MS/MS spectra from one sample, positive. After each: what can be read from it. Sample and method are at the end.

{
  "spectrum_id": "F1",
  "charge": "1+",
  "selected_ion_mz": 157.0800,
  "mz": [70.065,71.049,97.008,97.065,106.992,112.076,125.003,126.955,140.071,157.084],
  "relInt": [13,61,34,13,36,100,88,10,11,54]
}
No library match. Formula: undetermined. By mass alone: 70.065 C4H8N+. It comes off at 0.7 min.

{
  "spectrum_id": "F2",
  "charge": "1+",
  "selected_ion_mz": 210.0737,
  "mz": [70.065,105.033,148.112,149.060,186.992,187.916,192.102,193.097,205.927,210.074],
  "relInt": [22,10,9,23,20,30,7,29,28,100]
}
Ion formula C8H13NNaO4+; adduct and structure open. Another ion of the same compound would help confirm this. It comes off at 0.7 min.

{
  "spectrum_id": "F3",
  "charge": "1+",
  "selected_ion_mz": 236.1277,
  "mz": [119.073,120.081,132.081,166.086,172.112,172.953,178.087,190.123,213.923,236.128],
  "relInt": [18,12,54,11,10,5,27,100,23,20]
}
[M+H]+ of C13H17NO3; best candidate, uncertain: 2-(3-oxobutylamino)-3-phenylpropanoic acid, CC(=O)CCNC(Cc1ccccc1)C(=O)O. Likely class: Carboxylic acids and derivatives. It comes off at 0.8 min.
Fragment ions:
119.073: C8H9N+•
120.081: C8H10N+
132.081: C9H10N+
166.086: C9H12NO2+ loss of C4H6O
172.112: C12H14N+ loss of CH2O2 + H2O
178.087: C10H12NO2+ loss of C3H6O
190.123: C12H16NO+ loss of CH2O2
236.128: C13H18NO3+ precursor
Candidates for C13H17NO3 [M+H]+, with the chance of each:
2-(3-oxobutylamino)-3-phenylpropanoic acid, CC(=O)CCNC(Cc1ccccc1)C(=O)O (0.64)
something else (0.36)

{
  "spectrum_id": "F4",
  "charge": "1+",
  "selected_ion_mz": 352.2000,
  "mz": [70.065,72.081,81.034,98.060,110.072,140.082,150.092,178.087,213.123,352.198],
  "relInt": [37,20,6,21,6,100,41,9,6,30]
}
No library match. Formula: undetermined. By mass alone: 150.092 C9H12NO+, 140.082 C6H10N3O+, 98.060 C5H8NO+, 81.034 C5H5O+, 72.081 C4H10N+, 70.065 C4H8N+. It comes off at 0.9 min.

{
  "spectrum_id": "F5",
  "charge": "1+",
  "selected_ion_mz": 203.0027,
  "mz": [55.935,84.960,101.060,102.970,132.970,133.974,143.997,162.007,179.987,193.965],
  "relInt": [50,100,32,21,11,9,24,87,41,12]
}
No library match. Formula: undetermined. It comes off at 1.3 min.

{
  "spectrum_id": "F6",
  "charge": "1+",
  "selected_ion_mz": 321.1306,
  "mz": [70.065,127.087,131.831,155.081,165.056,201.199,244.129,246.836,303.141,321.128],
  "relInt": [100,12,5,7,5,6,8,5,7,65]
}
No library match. Candidate ion formulas, none certain: C13H17N6O4+ (53% of fragment height). By mass alone: 127.087 C6H11N2O+, 70.065 C4H8N+. It comes off at 1.4 min.

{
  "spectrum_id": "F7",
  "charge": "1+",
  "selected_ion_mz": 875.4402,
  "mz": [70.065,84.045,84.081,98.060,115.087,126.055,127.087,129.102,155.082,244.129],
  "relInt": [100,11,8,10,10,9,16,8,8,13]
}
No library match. Formula: undetermined. By mass alone: 155.082 C7H11N2O2+, 129.102 C6H13N2O+, 127.087 C6H11N2O+, 126.055 C6H8NO2+, 115.087 C5H11N2O+, 98.060 C5H8NO+, 84.081 C5H10N+, 84.045 C4H6NO+, 70.065 C4H8N+. It comes off at 2.4 min.

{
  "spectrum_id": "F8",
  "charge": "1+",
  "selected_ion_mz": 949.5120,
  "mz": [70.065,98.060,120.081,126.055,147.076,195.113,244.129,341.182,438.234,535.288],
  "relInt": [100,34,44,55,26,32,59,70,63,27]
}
Best ion formula, uncertain: C47H69N10O11+. It comes off at 3.2 min.
Fragment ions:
70.065: C4H8N+
98.060: C5H8NO+
120.081: C8H10N+
126.055: C6H8NO2+
147.076: C5H11N2O3+
195.113: C10H15N2O2+
244.129: C10H18N3O4+

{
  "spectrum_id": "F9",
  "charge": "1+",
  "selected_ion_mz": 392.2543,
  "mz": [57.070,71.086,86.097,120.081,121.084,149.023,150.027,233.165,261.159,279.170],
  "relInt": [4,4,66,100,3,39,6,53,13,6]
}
[M+H]+ of C21H33N3O4; a weak lead is Leu-Phe-Ile, CCC(C)C(NC(=O)C(Cc1ccccc1)NC(=O)C(N)CC(C)C)C(=O)O or something close to it. It comes off at 3.4 min.
Fragment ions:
71.086: C5H11+
86.097: C5H12N+
120.081: C8H10N+
149.023: C8H5O3+
233.165: C14H21N2O+
261.159: C15H21N2O2+
279.170: C15H23N2O3+
Candidates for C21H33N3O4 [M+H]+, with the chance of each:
Ile-Phe-Ile, CCC(C)C(N)C(=O)NC(Cc1ccccc1)C(=O)NC(C(=O)O)C(C)CC (0.09)
Leu-Phe-Ile, CCC(C)C(NC(=O)C(Cc1ccccc1)NC(=O)C(N)CC(C)C)C(=O)O (0.07)
Leu-Phe-Leu, CC(C)CC(N)C(=O)NC(Cc1ccccc1)C(=O)NC(CC(C)C)C(=O)O (0.05)
Ile-Phe-Leu, CCC(C)C(N)C(=O)NC(Cc1ccccc1)C(=O)NC(CC(C)C)C(=O)O (0.03)
something else (0.76)

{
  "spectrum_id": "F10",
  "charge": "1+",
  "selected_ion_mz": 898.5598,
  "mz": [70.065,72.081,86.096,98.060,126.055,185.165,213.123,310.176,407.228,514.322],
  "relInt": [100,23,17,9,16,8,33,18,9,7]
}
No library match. Formula: undetermined. By mass alone: 126.055 C6H8NO2+, 86.096 C5H12N+, 72.081 C4H10N+, 70.065 C4H8N+. It comes off at 3.6 min.

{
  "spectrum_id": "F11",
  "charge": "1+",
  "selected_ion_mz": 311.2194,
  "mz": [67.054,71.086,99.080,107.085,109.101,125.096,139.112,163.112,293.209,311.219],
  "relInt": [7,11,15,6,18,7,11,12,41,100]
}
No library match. Candidate ion formulas, none certain: C16H32NaO4+ (96% of fragment height). Precursor loses H2O to 293.209. By mass alone: 109.101 C8H13+, 107.085 C8H11+, 99.080 C6H11O+, 71.086 C5H11+, 67.054 C5H7+. It comes off at 4.6 min.

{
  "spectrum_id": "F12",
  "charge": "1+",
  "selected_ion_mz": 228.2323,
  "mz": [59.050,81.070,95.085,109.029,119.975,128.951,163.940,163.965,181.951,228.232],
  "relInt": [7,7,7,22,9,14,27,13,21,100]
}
Reads as inorganic or metal-containing ion. It comes off at 4.8 min.

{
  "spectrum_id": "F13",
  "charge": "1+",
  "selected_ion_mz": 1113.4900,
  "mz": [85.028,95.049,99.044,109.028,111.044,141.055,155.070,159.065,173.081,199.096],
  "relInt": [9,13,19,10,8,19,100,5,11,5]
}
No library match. Formula: undetermined. By mass alone: 155.070 C8H11O3+, 141.055 C7H9O3+, 111.044 C6H7O2+, 109.028 C6H5O2+, 99.044 C5H7O2+, 95.049 C6H7O+, 85.028 C4H5O2+. It comes off at 5.0 min.

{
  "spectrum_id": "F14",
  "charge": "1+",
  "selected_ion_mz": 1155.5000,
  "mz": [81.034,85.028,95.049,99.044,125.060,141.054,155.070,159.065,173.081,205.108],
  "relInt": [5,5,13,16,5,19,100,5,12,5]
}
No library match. Formula: undetermined. By mass alone: 155.070 C8H11O3+, 125.060 C7H9O2+, 99.044 C5H7O2+, 95.049 C6H7O+, 81.034 C5H5O+. It comes off at 5.1 min.

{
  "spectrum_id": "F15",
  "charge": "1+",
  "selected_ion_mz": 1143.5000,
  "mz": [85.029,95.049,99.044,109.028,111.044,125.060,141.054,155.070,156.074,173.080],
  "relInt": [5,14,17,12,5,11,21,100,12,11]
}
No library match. Formula: undetermined. By mass alone: 155.070 C8H11O3+, 125.060 C7H9O2+, 111.044 C6H7O2+, 109.028 C6H5O2+, 95.049 C6H7O+, 85.029 C4H5O2+. It comes off at 5.4 min.

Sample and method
Source: Homo sapiens
MS platform: Q Exactive
Preparation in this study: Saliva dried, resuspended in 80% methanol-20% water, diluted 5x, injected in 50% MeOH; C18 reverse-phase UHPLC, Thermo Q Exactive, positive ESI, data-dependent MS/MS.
Material: saliva
Time: 12:00 h
Extract: 80% methanol
Title: SEED - Saliva Dataset
